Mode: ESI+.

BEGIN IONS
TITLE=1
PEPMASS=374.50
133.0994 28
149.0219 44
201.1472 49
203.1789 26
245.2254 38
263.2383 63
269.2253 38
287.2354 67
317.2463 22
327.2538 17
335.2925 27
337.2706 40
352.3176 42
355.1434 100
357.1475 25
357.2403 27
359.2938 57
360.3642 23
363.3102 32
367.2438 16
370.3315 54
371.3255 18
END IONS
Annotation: Reads as siloxane background ion. A better scan would help confirm this. Confidence 0.93. RT = 20.9 min

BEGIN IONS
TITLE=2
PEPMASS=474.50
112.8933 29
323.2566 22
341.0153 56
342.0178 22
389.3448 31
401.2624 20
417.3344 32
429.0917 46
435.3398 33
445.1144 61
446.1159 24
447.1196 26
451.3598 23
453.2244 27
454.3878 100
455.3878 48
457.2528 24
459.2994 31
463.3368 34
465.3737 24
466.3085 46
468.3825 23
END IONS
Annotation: Reads as siloxane background ion. A better scan would help confirm this. Confidence 0.93. RT = 20.9 min

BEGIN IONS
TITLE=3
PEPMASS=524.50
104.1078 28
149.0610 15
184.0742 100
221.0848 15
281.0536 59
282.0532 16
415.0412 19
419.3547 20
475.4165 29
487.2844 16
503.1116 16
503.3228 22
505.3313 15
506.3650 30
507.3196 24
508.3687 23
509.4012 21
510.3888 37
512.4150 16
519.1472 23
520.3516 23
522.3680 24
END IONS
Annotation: Reads as siloxane background ion. A better scan would help confirm this. Confidence 0.93. RT = 20.9 min

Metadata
Sample origin: Homo sapiens
Acquired on: TripleTOF 5600+
Method: SWATH positive mode
Clinical group: NASH without carcinoma
Material: serum
Title: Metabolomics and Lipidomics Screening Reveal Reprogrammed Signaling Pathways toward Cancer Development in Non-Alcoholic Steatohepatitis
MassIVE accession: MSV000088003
